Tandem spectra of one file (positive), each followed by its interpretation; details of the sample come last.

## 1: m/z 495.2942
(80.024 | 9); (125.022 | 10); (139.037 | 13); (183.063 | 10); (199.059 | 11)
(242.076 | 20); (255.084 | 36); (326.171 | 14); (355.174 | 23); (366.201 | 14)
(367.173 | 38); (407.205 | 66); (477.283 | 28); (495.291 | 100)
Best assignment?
Losses from the precursor: H2O to 477.283. Fragments with one fitting formula: 80.024 C3H2N3+. Ranked ion formulas (unconfirmed): C25H44NaO8+ 0.48. Elutes at 4.7 min.

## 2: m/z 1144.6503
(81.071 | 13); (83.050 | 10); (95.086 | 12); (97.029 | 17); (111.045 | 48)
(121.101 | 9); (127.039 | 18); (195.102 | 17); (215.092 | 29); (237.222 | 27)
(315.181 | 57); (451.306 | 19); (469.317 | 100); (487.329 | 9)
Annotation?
Fragments with one fitting formula: 121.101 C9H13+, 111.045 C6H7O2+, 97.029 C5H5O2+, 95.086 C7H11+, 83.050 C5H7O+, 81.071 C6H9+. Elutes at 5.2 min.

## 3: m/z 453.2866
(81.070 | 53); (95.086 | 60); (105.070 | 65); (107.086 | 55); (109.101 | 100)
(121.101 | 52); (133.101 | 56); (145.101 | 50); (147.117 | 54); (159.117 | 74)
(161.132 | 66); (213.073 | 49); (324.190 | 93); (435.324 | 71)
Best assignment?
Fragments with one fitting formula: 161.132 C12H17+, 159.117 C12H15+, 147.117 C11H15+, 145.101 C11H13+, 133.101 C10H13+, 121.101 C9H13+, 109.101 C8H13+, 107.086 C8H11+, 105.070 C8H9+, 95.086 C7H11+, 81.070 C6H9+. Ranked ion formulas (unconfirmed): C26H37N4O3+ 0.12. Elutes at 4.2 min.

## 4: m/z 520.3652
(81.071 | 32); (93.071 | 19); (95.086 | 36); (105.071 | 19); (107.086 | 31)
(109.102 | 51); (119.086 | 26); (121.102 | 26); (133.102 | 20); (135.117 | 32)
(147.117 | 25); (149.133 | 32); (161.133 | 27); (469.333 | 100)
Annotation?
Fragments with one fitting formula: 161.133 C12H17+, 149.133 C11H17+, 147.117 C11H15+, 135.117 C10H15+, 133.102 C10H13+, 121.102 C9H13+, 119.086 C9H11+, 109.102 C8H13+, 107.086 C8H11+, 105.071 C8H9+, 95.086 C7H11+, 93.071 C7H9+, 81.071 C6H9+. Ranked ion formulas (unconfirmed): C30H50NO6+ 0.34; C27H54NO6S+ 0.24. Elutes at 4.4 min.

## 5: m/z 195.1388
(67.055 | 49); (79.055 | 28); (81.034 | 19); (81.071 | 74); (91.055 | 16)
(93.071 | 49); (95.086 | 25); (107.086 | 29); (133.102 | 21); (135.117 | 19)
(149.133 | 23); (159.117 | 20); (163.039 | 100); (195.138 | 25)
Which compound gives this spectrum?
The ion is C12H19O2+. Elutes at 4.6 min.
Peak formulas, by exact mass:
  195.138 = precursor
  159.117 = C12H15+ (2 H2O lost)
  149.133 = C11H17+ (CH2O2 lost)
  135.117 = C10H15+ (C2H4O2 lost)
  133.102 = C10H13+ (C2H6O2 lost)
  107.086 = C8H11+ (C4H8O2 lost)
  95.086 = C7H11+
  93.071 = C7H9+
  91.055 = C7H7+
  81.071 = C6H9+
  81.034 = C5H5O+
  79.055 = C6H7+
  67.055 = C5H7+

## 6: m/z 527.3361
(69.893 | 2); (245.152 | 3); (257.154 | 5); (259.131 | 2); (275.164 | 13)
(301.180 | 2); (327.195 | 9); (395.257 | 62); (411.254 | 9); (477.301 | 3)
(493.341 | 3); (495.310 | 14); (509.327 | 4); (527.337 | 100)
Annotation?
Ion formula probably C30H48NaO6+. This scan alone may not settle the call. Elutes at 4.6 min.
Peak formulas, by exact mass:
  527.337 = precursor
  509.327 = C30H46NaO5+ (H2O lost)
  495.310 = C29H44NaO5+ (CH4O lost)
  411.254 = C24H36NaO4+
  395.257 = C24H36NaO3+
  257.154 = C17H21O2+
  245.152 = C14H22NaO2+

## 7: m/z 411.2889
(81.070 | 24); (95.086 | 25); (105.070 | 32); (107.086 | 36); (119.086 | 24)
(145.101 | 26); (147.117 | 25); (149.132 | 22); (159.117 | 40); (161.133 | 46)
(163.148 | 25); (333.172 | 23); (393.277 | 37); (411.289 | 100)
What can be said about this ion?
Ion formula probably C27H39O3+. Elutes at 4.2 min.
Peak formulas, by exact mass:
  411.289 = precursor
  163.148 = C12H19+
  161.133 = C12H17+
  159.117 = C12H15+
  149.132 = C11H17+
  147.117 = C11H15+
  145.101 = C11H13+
  119.086 = C9H11+
  107.086 = C8H11+
  105.070 = C8H9+
  95.086 = C7H11+
  81.070 = C6H9+

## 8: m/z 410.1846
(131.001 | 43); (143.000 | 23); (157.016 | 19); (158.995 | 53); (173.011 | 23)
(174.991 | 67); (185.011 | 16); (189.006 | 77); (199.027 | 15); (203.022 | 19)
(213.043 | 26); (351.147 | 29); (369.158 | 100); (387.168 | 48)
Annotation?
Reads as metal adduct ion. Elutes at 4.6 min.

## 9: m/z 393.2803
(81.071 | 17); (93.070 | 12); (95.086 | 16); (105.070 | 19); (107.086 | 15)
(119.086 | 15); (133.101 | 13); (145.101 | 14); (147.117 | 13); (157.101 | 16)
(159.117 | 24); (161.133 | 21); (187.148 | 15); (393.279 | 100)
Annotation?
Likely formula C27H36O2 ([M+H]+, ion C27H37O2+). Likely class: Prenol lipids. Elutes at 4.1 min.
Candidates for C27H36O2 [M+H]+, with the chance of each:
  3-hydroxy-10'-apo-alpha-carotenal, CC(C=CC=O)=CC=CC=C(C)C=CC=C(C)C=CC1C(C)=CC(O)CC1(C)C (0.37)
  other (0.63)
Peak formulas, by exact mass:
  393.279 = precursor
  187.148 = C14H19+
  161.133 = C12H17+
  159.117 = C12H15+
  157.101 = C12H13+
  147.117 = C11H15+
  145.101 = C11H13+
  133.101 = C10H13+
  119.086 = C9H11+
  107.086 = C8H11+
  105.070 = C8H9+
  95.086 = C7H11+
  93.070 = C7H9+
  81.071 = C6H9+

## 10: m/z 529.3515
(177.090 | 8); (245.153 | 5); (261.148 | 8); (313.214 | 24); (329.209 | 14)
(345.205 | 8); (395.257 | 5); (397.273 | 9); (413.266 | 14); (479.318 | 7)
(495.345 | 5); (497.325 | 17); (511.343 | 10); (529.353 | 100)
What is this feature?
Ion formula probably C30H50NaO6+. Elutes at 4.5 min.
Peak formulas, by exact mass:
  529.353 = precursor
  511.343 = C30H48NaO5+ (H2O lost)
  497.325 = C29H46NaO5+ (CH4O lost)
  413.266 = C24H38NaO4+
  397.273 = C24H38NaO3+
  395.257 = C24H36NaO3+
  329.209 = C19H30NaO3+
  313.214 = C19H30NaO2+
  177.090 = C9H14NaO2+

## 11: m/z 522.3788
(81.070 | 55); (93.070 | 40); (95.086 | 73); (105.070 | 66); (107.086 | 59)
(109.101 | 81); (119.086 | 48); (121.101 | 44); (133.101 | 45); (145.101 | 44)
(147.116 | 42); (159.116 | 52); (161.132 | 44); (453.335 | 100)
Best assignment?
Likely formula C30H48O6 ([M+NH4]+, ion C30H52NO6+). Elutes at 4.1 min.
Peak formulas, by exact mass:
  161.132 = C12H17+
  159.116 = C12H15+
  147.116 = C11H15+
  145.101 = C11H13+
  133.101 = C10H13+
  121.101 = C9H13+
  119.086 = C9H11+
  109.101 = C8H13+
  107.086 = C8H11+
  105.070 = C8H9+
  95.086 = C7H11+
  93.070 = C7H9+
  81.070 = C6H9+

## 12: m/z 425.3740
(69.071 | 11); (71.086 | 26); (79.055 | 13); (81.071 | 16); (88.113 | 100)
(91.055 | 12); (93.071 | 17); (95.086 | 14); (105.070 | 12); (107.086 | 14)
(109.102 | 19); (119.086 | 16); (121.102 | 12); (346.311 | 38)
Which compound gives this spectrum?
Ranked ion formulas (unconfirmed): C25H49N2O3+ 0.72. The first would be C25H48N2O3 as [M+H]+. If C25H49N2O3+: fragment formulas: 346.311 C23H40NO+, 121.102 C9H13+, 119.086 C9H11+, 109.102 C8H13+, 107.086 C8H11+, 105.070 C8H9+, 95.086 C7H11+, 93.071 C7H9+, 91.055 C7H7+, 88.113 C5H14N+, 81.071 C6H9+, 79.055 C6H7+, 71.086 C5H11+, 69.071 C5H9+. Elutes at 4.9 min.

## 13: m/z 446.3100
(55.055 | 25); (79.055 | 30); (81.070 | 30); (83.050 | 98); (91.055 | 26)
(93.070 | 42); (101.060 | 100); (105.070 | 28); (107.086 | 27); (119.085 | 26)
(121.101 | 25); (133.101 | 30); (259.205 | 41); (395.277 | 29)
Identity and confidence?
Fragments with one fitting formula: 133.101 C10H13+, 121.101 C9H13+, 119.085 C9H11+, 107.086 C8H11+, 105.070 C8H9+, 93.070 C7H9+, 91.055 C7H7+, 81.070 C6H9+, 79.055 C6H7+, 55.055 C4H7+. Often a marker: 91.055 (benzyl or tropylium); isomers are possible. Elutes at 3.9 min.

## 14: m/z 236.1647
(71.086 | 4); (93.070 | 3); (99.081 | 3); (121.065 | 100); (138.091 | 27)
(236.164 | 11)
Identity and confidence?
[M+H]+ of C14H21NO2; best candidate, uncertain: N-hexanoyltyramine, CCCCCC(=O)NCCc1ccc(O)cc1. Likely class: Phenols. Elutes at 2.4 min.
Candidates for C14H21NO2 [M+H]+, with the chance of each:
  N-hexanoyltyramine, CCCCCC(=O)NCCc1ccc(O)cc1 (0.50)
  other (0.50)
Peak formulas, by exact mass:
  236.164 = precursor
  138.091 = C8H12NO+ (C6H10O lost)
  121.065 = C8H9O+

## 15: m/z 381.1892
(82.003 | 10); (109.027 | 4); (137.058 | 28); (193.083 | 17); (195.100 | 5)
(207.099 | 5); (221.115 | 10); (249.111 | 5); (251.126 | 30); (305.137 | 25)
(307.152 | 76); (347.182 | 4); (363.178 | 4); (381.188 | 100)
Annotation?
Ranked ion formulas (unconfirmed): C18H30NaO7+ 0.37. Elutes at 4.3 min.

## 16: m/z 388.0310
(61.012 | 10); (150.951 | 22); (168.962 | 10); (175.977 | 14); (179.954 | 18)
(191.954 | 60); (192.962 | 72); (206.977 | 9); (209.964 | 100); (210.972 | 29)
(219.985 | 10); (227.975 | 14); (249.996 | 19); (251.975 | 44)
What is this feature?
Ranked ion formulas (unconfirmed): C18H14NO5S2+ 0.14. Elutes at 0.4 min.

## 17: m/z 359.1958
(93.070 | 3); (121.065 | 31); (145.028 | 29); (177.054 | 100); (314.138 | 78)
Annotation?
Losses from the precursor: C2H7N to 314.138. Ranked ion formulas (unconfirmed): C20H27N2O4+ 0.71. The first would be C20H26N2O4 as [M+H]+. If C20H27N2O4+: peaks explained: 314.138 C18H20NO4+, 177.054 C10H9O3+, 145.028 C9H5O2+, 121.065 C8H9O+. Elutes at 1.9 min.

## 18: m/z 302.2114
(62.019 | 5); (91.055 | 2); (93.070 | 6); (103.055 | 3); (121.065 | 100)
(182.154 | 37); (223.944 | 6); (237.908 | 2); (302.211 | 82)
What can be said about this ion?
Likely formula C19H27NO2 ([M+H]+, ion C19H28NO2+). Elutes at 3.7 min.
Peak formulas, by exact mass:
  302.211 = precursor
  182.154 = C11H20NO+
  121.065 = C8H9O+
  93.070 = C7H9+

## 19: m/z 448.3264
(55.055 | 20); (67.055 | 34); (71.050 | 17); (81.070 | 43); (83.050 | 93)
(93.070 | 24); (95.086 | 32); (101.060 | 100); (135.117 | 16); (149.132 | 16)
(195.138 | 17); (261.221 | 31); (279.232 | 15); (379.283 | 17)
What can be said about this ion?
Ranked ion formulas (unconfirmed): C23H46NO7+ 0.59. If C23H46NO7+: fragments: 195.138 C12H19O2+, 149.132 C11H17+, 135.117 C10H15+, 101.060 C5H9O2+, 95.086 C7H11+, 93.070 C7H9+, 83.050 C5H7O+, 81.070 C6H9+, 71.050 C4H7O+, 67.055 C5H7+, 55.055 C4H7+. Elutes at 4.2 min.

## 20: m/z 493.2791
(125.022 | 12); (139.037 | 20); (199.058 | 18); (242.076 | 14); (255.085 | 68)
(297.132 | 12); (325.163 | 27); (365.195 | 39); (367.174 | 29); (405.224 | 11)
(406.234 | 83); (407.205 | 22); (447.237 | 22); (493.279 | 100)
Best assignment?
Ion formula probably C25H42NaO8+. Another ion of the same compound would help confirm this. Elutes at 4.3 min.
Peak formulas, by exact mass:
  493.279 = precursor
  447.237 = C23H36NaO7+ (C2H6O lost)
  405.224 = C21H34NaO6+ (C4H8O2 lost)
  325.163 = C15H26NaO6+
  297.132 = C13H22NaO6+
  255.085 = C10H16NaO6+
  199.058 = C7H12NaO5+
  139.037 = C5H8NaO3+
  125.022 = C4H6NaO3+

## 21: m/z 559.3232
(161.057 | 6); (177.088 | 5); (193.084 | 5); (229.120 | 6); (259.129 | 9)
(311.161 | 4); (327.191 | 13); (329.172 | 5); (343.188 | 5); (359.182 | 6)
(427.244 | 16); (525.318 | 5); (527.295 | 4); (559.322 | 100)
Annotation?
Likely formula C30H48O8 ([M+Na]+, ion C30H48NaO8+). Another ion of the same compound would help confirm this. Elutes at 3.9 min.
Peak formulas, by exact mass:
  559.322 = precursor
  427.244 = C24H36NaO5+
  359.182 = C19H28NaO5+
  343.188 = C19H28NaO4+
  329.172 = C18H26NaO4+
  311.161 = C18H24NaO3+
  229.120 = C13H18NaO2+
  193.084 = C9H14NaO3+
  177.088 = C9H14NaO2+
  161.057 = C8H10NaO2+

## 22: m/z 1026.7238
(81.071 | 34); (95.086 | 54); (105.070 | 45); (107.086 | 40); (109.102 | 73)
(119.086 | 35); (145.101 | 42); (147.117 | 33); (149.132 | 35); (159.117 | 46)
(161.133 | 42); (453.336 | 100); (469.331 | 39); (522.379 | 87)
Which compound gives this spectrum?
Fragments with one fitting formula: 161.133 C12H17+, 159.117 C12H15+, 149.132 C11H17+, 147.117 C11H15+, 145.101 C11H13+, 119.086 C9H11+, 109.102 C8H13+, 107.086 C8H11+, 105.070 C8H9+, 95.086 C7H11+, 81.071 C6H9+. Elutes at 4.2 min.

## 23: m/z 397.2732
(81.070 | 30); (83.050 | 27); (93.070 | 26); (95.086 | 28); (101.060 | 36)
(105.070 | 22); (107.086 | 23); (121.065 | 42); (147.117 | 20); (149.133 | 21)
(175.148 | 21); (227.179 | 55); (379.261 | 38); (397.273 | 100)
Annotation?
Ion formula probably C26H37O3+. Elutes at 4.2 min.
Peak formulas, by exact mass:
  397.273 = precursor
  227.179 = C17H23+
  175.148 = C13H19+
  149.133 = C11H17+
  147.117 = C11H15+
  121.065 = C8H9O+
  107.086 = C8H11+
  105.070 = C8H9+
  101.060 = C5H9O2+
  95.086 = C7H11+
  93.070 = C7H9+
  83.050 = C5H7O+
  81.070 = C6H9+

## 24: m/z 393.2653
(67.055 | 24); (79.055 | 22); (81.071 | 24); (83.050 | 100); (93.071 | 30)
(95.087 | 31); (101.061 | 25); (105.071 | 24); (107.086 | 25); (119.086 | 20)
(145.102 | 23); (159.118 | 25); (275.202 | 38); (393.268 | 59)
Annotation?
Ranked ion formulas (unconfirmed): C23H37O5+ 0.79; C24H33N4O+ 0.09; C20H41O5S+ 0.09. If C23H37O5+: peaks explained: 275.202 C18H27O2+, 159.118 C12H15+, 145.102 C11H13+, 119.086 C9H11+, 107.086 C8H11+, 105.071 C8H9+, 101.061 C5H9O2+, 95.087 C7H11+, 93.071 C7H9+, 83.050 C5H7O+, 81.071 C6H9+, 79.055 C6H7+, 67.055 C5H7+. Elutes at 4.0 min.

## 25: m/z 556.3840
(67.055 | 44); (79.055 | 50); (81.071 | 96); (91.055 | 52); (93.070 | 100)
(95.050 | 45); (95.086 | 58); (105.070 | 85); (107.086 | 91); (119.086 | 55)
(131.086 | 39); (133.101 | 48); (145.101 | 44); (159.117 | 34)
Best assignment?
Likely formula C30H50O8 ([M+NH4]+, ion C30H54NO8+). Elutes at 3.7 min.
Candidates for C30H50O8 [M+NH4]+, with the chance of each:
  CCC(O)C(C)C1OC1CC(C)C=CC=C(C)C1OC(=O)CC(O)CCC(C)(O)C(OC(C)=O)CCC1C (0.10)
  5-O-mycarosyltylactone, CCC1CC(C)C(=O)C=CC(C)=CC(C)C(CC)OC(=O)CC(O)C(C)C1OC1CC(C)(O)C(O)C(C)O1 (0.04)
  other (0.86)
Peak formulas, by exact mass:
  159.117 = C12H15+
  145.101 = C11H13+
  133.101 = C10H13+
  131.086 = C10H11+
  119.086 = C9H11+
  107.086 = C8H11+
  105.070 = C8H9+
  95.086 = C7H11+
  95.050 = C6H7O+
  93.070 = C7H9+
  91.055 = C7H7+
  81.071 = C6H9+
  79.055 = C6H7+
  67.055 = C5H7+

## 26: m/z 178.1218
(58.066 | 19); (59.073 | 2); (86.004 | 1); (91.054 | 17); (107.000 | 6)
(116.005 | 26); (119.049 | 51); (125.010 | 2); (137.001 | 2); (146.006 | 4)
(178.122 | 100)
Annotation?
Likely formula C11H16NO ([M]+, ion C11H16NO+). Elutes at 2.3 min.
Candidates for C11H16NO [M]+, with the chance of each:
  (2-formylphenyl)methyl-trimethylazanium, C[N+](C)(C)Cc1ccccc1C=O (0.38)
  (3-formylphenyl)methyl-trimethylazanium, C[N+](C)(C)Cc1cccc(C=O)c1 (0.16)
  trimethyl(phenacyl)azanium, C[N+](C)(C)CC(=O)c1ccccc1 (0.14)
  (4-formylphenyl)methyl-trimethylazanium, C[N+](C)(C)Cc1ccc(C=O)cc1 (0.06)
  other (0.26)
Peak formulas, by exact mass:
  178.122 = precursor
  119.049 = C8H7O+ (C3H9N lost)
  91.054 = C7H7+ (C4H9NO lost)
  58.066 = C3H8N+

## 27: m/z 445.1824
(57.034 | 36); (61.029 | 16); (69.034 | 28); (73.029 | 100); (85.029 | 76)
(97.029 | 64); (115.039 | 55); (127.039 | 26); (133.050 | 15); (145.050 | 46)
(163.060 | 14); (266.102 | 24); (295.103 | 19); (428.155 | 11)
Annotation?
[M+NH4]+ of C19H25NO10; a weak lead is Vicianin, N#CC(OC1OC(COC2OCC(O)C(O)C2O)C(O)C(O)C1O)c1ccccc1 or something close to it. Elutes at 1.1 min.
Candidates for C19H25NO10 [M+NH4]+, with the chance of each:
  Vicianin, N#CC(OC1OC(COC2OCC(O)C(O)C2O)C(O)C(O)C1O)c1ccccc1 (0.38)
  N#CCc1ccc(OC2OC(COC3OCC(O)C(O)C3O)C(O)C(O)C2O)cc1 (in silico) (0.04)
  other (0.58)
Peak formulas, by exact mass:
  428.155 = C19H26NO10+ (NH3 lost)
  295.103 = C11H19O9+
  266.102 = C13H16NO5+
  163.060 = C6H11O5+
  145.050 = C6H9O4+
  133.050 = C5H9O4+
  127.039 = C6H7O3+
  115.039 = C5H7O3+
  97.029 = C5H5O2+
  85.029 = C4H5O2+
  73.029 = C3H5O2+
  69.034 = C4H5O+
  61.029 = C2H5O2+
  57.034 = C3H5O+

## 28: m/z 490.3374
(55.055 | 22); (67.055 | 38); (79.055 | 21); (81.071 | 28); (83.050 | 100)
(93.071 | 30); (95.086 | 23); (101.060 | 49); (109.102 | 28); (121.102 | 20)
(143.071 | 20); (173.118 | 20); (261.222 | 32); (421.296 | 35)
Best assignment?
Ion formula probably C25H48NO8+. Elutes at 4.7 min.
Peak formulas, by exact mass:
  261.222 = C18H29O+
  173.118 = C9H17O3+
  143.071 = C7H11O3+
  121.102 = C9H13+
  109.102 = C8H13+
  101.060 = C5H9O2+
  95.086 = C7H11+
  93.071 = C7H9+
  83.050 = C5H7O+
  81.071 = C6H9+
  79.055 = C6H7+
  67.055 = C5H7+
  55.055 = C4H7+

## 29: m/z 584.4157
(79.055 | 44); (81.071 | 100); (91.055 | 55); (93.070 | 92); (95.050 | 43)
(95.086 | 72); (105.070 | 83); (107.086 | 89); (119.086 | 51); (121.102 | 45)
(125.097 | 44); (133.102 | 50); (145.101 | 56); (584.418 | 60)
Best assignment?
Ranked ion formulas (unconfirmed): C32H58NO8+ 0.53. If C32H58NO8+: fragment formulas: 145.101 C11H13+, 133.102 C10H13+, 125.097 C8H13O+, 121.102 C9H13+, 119.086 C9H11+, 107.086 C8H11+, 105.070 C8H9+, 95.086 C7H11+, 95.050 C6H7O+, 93.070 C7H9+, 91.055 C7H7+, 81.071 C6H9+, 79.055 C6H7+. Elutes at 3.7 min.

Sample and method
Organism: Persicaria chinensis
Mass spectrometer: Q Exactive
This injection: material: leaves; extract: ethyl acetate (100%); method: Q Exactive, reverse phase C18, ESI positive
Dataset: sdiv ecometabolomics toydataset
Repository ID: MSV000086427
